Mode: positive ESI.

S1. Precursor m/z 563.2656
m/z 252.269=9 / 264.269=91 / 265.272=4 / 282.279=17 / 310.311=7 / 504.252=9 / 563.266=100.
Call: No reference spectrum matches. Formula candidates: C21H43N2O15+ (88% of fragment height). The first would be C21H42N2O15 as [M+H]+. Assuming C21H43N2O15+: peaks explained: 282.279 C18H36NO+, 264.269 C18H34N+, 252.269 C17H34N+. RT = 341 s

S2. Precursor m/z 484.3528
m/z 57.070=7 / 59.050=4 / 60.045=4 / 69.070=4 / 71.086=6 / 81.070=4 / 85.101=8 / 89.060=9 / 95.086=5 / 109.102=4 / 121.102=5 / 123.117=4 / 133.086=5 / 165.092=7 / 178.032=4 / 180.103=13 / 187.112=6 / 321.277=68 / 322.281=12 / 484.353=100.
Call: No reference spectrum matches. No formula scored well. Fragments with one fitting formula: 165.092 C10H13O2+, 133.086 C6H13O3+, 123.117 C9H15+, 121.102 C9H13+, 109.102 C8H13+, 95.086 C7H11+, 89.060 C4H9O2+, 85.101 C6H13+, 81.070 C6H9+, 71.086 C5H11+, 69.070 C5H9+, 60.045 C2H6NO+, 59.050 C3H7O+, 57.070 C4H9+. RT = 342 s

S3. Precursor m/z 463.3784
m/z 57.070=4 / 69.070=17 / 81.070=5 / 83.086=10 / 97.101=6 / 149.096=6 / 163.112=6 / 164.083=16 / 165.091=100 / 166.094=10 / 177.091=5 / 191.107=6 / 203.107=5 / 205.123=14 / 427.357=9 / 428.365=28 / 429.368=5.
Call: Tentatively Cc1c(C)c2c(c(C)c1O)CCC(C)(CCCC(C)CCCC(C)(O)CCCC(C)(C)O)O2 or a related isomer (C29H50O4, [M+H]+). Likely class: Prenol lipids. RT = 343 s.
Candidates for C29H50O4 [M+H]+, with the chance of each: Cc1c(C)c2c(c(C)c1O)CCC(C)(CCCC(C)CCCC(C)(O)CCCC(C)(C)O)O2 (15%) | Cc1c(C)c2c(c(C)c1O)CCC(C)(CCCC(C)CC(O)CC(C)CCCC(C)(C)O)O2 (5%) | something else (80%)
Fragment ions: 57.070 = C4H9+ | 69.070 = C5H9+ | 81.070 = C6H9+ | 83.086 = C6H11+ | 97.101 = C7H13+ | 149.096 = C10H13O+ | 163.112 = C11H15O+ | 164.083 = C10H12O2+• | 165.091 = C10H13O2+ | 177.091 = C11H13O2+ | 191.107 = C12H15O2+ | 203.107 = C13H15O2+ | 205.123 = C13H17O2+ | 427.357 = C29H47O2+ (loss of 2 H2O) | 428.365 = C29H48O2+•

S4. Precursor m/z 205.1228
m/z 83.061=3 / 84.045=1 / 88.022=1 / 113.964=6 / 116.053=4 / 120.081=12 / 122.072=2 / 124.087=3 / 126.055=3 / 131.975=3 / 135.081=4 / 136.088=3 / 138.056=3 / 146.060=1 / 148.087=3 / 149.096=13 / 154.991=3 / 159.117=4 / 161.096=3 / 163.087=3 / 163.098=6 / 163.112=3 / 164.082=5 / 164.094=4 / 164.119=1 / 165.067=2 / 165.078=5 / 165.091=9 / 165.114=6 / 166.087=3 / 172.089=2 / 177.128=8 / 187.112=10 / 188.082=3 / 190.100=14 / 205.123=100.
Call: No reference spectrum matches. No formula scored well. Precursor loses H2O to 187.112, CO to 177.128, C2H2O to 163.112, CH2O2 to 159.117. Fragments with one fitting formula: 164.119 C9H14N3+, 163.112 C11H15O+, 159.117 C12H15+, 149.096 C10H13O+, 148.087 C8H10N3+, 135.081 C9H11O+, 83.061 C4H7N2+. RT = 344 s

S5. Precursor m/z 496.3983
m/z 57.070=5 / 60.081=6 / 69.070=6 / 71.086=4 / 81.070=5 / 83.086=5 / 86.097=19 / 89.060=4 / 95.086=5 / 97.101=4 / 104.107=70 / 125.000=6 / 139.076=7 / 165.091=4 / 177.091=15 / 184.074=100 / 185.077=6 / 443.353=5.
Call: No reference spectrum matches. No formula scored well. Fragments with one fitting formula: 139.076 C8H11O2+, 104.107 C5H14NO+, 95.086 C7H11+, 86.097 C5H12N+, 83.086 C6H11+, 69.070 C5H9+, 60.081 C3H10N+. RT = 344 s

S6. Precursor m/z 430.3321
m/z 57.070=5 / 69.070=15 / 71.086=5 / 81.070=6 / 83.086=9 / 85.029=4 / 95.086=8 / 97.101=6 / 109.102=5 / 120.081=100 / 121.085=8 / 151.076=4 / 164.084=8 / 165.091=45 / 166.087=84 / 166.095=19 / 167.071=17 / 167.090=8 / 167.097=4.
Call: A weak lead: FA 18:1 amide of phenylalanine, C27H43NO3, [M+H]+. RT = 345 s.
Fragment ions: 57.070 = C4H9+ | 69.070 = C5H9+ | 71.086 = C5H11+ | 81.070 = C6H9+ | 83.086 = C6H11+ | 85.029 = C4H5O2+ | 95.086 = C7H11+ | 97.101 = C7H13+ | 109.102 = C8H13+ | 120.081 = C8H10N+ | 151.076 = C9H11O2+ | 165.091 = C10H13O2+ | 166.087 = C9H12NO2+ | 167.071 = C9H11O3+

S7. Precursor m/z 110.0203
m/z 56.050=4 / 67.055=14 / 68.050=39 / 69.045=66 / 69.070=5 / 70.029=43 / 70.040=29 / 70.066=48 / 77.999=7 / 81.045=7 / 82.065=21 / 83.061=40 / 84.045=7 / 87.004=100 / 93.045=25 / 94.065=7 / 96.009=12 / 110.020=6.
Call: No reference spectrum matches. No formula scored well. Fragments with one fitting formula: 70.029 C3H4NO+. RT = 352 s

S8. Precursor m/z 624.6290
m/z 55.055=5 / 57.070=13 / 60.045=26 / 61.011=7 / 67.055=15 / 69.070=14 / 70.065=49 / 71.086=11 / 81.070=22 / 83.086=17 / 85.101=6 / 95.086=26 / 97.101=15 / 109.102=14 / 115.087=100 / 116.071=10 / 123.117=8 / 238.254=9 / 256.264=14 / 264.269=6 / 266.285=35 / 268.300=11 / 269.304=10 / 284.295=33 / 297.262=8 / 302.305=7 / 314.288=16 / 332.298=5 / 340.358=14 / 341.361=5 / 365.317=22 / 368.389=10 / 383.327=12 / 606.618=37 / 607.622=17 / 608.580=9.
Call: Ion formula C40H82NO3+; adduct and structure open. Likely class: Sphingolipids. RT = 353 s.
Fragment ions: 55.055 = C4H7+ | 57.070 = C4H9+ | 60.045 = C2H6NO+ | 67.055 = C5H7+ | 69.070 = C5H9+ | 70.065 = C4H8N+ | 71.086 = C5H11+ | 81.070 = C6H9+ | 83.086 = C6H11+ | 85.101 = C6H13+ | 95.086 = C7H11+ | 97.101 = C7H13+ | 109.102 = C8H13+ | 116.071 = C5H10NO2+ | 123.117 = C9H15+ | 238.254 = C16H32N+ | 256.264 = C16H34NO+ | 264.269 = C18H34N+ | 266.285 = C18H36N+ | 268.300 = C18H38N+ | 284.295 = C18H38NO+ | 302.305 = C18H40NO2+ | 340.358 = C22H46NO+ | 368.389 = C24H50NO+ | 606.618 = C40H80NO2+ (loss of H2O)

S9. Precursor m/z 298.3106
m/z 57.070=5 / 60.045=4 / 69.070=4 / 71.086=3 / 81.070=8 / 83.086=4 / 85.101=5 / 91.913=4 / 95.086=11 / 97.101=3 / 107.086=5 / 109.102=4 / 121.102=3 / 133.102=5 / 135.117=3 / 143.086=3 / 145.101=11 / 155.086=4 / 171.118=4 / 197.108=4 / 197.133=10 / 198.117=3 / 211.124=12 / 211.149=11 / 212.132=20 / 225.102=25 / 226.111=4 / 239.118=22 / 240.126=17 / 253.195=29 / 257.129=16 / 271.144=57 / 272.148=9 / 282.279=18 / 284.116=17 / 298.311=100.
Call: Best ion formula, uncertain: C19H40NO+. This scan alone may not settle the call. Much of the strong signal is not assigned to this ion. RT = 356 s

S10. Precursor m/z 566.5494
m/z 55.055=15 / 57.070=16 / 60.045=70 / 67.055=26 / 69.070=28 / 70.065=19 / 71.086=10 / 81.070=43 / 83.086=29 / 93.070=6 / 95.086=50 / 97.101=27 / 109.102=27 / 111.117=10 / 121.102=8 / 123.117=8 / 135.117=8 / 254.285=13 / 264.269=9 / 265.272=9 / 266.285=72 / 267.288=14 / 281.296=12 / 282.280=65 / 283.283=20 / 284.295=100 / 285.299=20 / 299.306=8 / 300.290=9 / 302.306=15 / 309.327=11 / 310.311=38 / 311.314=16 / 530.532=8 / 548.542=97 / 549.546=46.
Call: Ion formula C36H72NO3+; adduct and structure open. Likely class: Sphingolipids. This scan alone may not settle the call. RT = 356 s.
Fragment ions: 55.055 = C4H7+ | 57.070 = C4H9+ | 60.045 = C2H6NO+ | 67.055 = C5H7+ | 69.070 = C5H9+ | 70.065 = C4H8N+ | 71.086 = C5H11+ | 81.070 = C6H9+ | 83.086 = C6H11+ | 93.070 = C7H9+ | 95.086 = C7H11+ | 97.101 = C7H13+ | 109.102 = C8H13+ | 111.117 = C8H15+ | 121.102 = C9H13+ | 123.117 = C9H15+ | 135.117 = C10H15+ | 254.285 = C17H36N+ | 264.269 = C18H34N+ | 266.285 = C18H36N+ | 282.280 = C18H36NO+ | 284.295 = C18H38NO+ | 300.290 = C18H38NO2+ | 302.306 = C18H40NO2+ | 310.311 = C20H40NO+ | 530.532 = C36H68NO+ (loss of 2 H2O) | 548.542 = C36H70NO2+ (loss of H2O)

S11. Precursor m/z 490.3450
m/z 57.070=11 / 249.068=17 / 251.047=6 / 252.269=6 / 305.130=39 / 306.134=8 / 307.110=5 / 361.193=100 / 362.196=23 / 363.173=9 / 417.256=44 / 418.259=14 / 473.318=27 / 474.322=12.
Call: Best ion formula, uncertain: C29H49NO3P+. Likely class: Benzene and substituted derivatives. This scan alone may not settle the call. RT = 358 s.
Candidates for C29H45O3P [M+NH4]+, with the chance of each: bis(2,4-ditert-butylphenyl) methyl phosphite, COP(Oc1ccc(C(C)(C)C)cc1C(C)(C)C)Oc1ccc(C(C)(C)C)cc1C(C)(C)C (29%) | CC(C)(C)c1ccc(OP(C)(=O)Oc2ccc(C(C)(C)C)cc2C(C)(C)C)c(C(C)(C)C)c1 (8%) | something else (63%)
Fragment ions: 57.070 = C4H9+ | 249.068 = C13H14O3P+ | 252.269 = C17H34N+ | 305.130 = C17H22O3P+ (loss of C12H27N) | 361.193 = C21H30O3P+ (loss of C8H19N) | 417.256 = C25H38O3P+ (loss of C4H11N) | 473.318 = C29H46O3P+ (loss of NH3)

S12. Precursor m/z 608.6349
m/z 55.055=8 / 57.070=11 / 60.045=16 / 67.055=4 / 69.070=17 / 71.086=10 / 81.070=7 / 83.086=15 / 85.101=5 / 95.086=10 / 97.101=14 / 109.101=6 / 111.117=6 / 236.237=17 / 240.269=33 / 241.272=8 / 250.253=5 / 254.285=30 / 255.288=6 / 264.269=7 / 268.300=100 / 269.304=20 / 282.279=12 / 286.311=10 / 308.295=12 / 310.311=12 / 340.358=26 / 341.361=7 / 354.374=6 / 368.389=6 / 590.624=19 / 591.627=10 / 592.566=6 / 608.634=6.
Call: Best ion formula, uncertain: C40H82NO2+. This scan alone may not settle the call. RT = 361 s.
Fragment ions: 55.055 = C4H7+ | 57.070 = C4H9+ | 60.045 = C2H6NO+ | 67.055 = C5H7+ | 69.070 = C5H9+ | 71.086 = C5H11+ | 81.070 = C6H9+ | 83.086 = C6H11+ | 85.101 = C6H13+ | 95.086 = C7H11+ | 97.101 = C7H13+ | 109.101 = C8H13+ | 111.117 = C8H15+ | 236.237 = C16H30N+ | 240.269 = C16H34N+ | 250.253 = C17H32N+ | 254.285 = C17H36N+ | 264.269 = C18H34N+ | 268.300 = C18H38N+ | 282.279 = C18H36NO+ | 286.311 = C18H40NO+ | 308.295 = C20H38NO+ | 310.311 = C20H40NO+ | 340.358 = C22H46NO+ | 354.374 = C23H48NO+ | 368.389 = C24H50NO+ | 590.624 = C40H80NO+ (loss of H2O) | 608.634 = C40H82NO2+ precursor

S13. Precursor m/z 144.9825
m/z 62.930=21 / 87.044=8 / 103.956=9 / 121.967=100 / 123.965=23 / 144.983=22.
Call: Likely inorganic or metal-containing ion. RT = 363 s

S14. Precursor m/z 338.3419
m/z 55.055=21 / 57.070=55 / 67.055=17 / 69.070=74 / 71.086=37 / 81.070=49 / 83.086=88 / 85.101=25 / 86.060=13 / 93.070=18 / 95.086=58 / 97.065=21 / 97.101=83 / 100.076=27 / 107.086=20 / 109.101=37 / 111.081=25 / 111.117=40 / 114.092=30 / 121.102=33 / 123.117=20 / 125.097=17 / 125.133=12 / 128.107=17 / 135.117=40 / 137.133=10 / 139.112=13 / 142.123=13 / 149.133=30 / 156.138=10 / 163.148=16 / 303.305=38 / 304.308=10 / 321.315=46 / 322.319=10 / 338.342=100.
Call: Ion C22H44NO+, likely [M+H]+ of C22H43NO; structure open. Likely class: Fatty Acyls. RT = 366 s.
Fragment ions: 55.055 = C4H7+ | 57.070 = C4H9+ | 67.055 = C5H7+ | 69.070 = C5H9+ | 71.086 = C5H11+ | 81.070 = C6H9+ | 83.086 = C6H11+ | 85.101 = C6H13+ | 86.060 = C4H8NO+ | 93.070 = C7H9+ | 95.086 = C7H11+ | 97.065 = C6H9O+ | 97.101 = C7H13+ | 100.076 = C5H10NO+ | 107.086 = C8H11+ | 109.101 = C8H13+ | 111.081 = C7H11O+ | 111.117 = C8H15+ | 114.092 = C6H12NO+ | 121.102 = C9H13+ | 123.117 = C9H15+ | 125.097 = C8H13O+ | 125.133 = C9H17+ | 128.107 = C7H14NO+ | 135.117 = C10H15+ | 137.133 = C10H17+ | 139.112 = C9H15O+ (loss of C13H29N) | 142.123 = C8H16NO+ (loss of C14H28) | 149.133 = C11H17+ (loss of C11H27NO) | 156.138 = C9H18NO+ (loss of C13H26) | 163.148 = C12H19+ (loss of C10H25NO) | 303.305 = C22H39+ (loss of H2O + NH3) | 321.315 = C22H41O+ (loss of NH3) | 338.342 = C22H44NO+ precursor

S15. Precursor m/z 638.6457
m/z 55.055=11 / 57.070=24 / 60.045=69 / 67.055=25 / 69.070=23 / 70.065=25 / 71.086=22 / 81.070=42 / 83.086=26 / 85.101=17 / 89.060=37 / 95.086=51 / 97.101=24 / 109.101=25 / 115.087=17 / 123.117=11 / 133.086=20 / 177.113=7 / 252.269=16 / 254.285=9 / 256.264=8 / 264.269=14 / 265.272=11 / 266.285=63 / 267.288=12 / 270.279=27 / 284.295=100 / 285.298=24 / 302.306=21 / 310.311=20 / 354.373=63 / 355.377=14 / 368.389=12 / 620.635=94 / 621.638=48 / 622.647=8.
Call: A weak lead: Cer 41:0;O2, C41H83NO3, [M+H]+. RT = 368 s.
Fragment ions: 55.055 = C4H7+ | 57.070 = C4H9+ | 60.045 = C2H6NO+ | 67.055 = C5H7+ | 69.070 = C5H9+ | 70.065 = C4H8N+ | 71.086 = C5H11+ | 81.070 = C6H9+ | 83.086 = C6H11+ | 85.101 = C6H13+ | 95.086 = C7H11+ | 97.101 = C7H13+ | 109.101 = C8H13+ | 123.117 = C9H15+ | 252.269 = C17H34N+ | 254.285 = C17H36N+ | 256.264 = C16H34NO+ | 264.269 = C18H34N+ | 266.285 = C18H36N+ | 270.279 = C17H36NO+ | 284.295 = C18H38NO+ | 302.306 = C18H40NO2+ | 310.311 = C20H40NO+ | 354.373 = C23H48NO+ | 368.389 = C24H50NO+ | 620.635 = C41H82NO2+ (loss of H2O)

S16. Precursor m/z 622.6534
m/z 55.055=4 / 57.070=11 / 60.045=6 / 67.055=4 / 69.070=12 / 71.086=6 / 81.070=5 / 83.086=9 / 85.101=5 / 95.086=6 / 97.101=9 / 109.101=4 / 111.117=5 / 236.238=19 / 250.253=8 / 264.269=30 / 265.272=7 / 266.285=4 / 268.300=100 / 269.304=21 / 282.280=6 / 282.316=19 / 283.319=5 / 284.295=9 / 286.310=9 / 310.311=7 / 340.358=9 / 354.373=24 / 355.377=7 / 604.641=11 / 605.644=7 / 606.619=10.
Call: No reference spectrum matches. No formula scored well. Fragments with one fitting formula: 97.101 C7H13+, 95.086 C7H11+, 83.086 C6H11+, 81.070 C6H9+, 71.086 C5H11+, 69.070 C5H9+, 60.045 C2H6NO+, 57.070 C4H9+. RT = 369 s

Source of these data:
Source: Mus musculus
Mass spectrometer: Q-Exactive
Study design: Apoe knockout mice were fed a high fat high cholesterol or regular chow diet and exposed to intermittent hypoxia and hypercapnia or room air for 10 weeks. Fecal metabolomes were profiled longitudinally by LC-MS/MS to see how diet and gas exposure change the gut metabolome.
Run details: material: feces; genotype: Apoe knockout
Data set: ApoEKO IHC mousegut
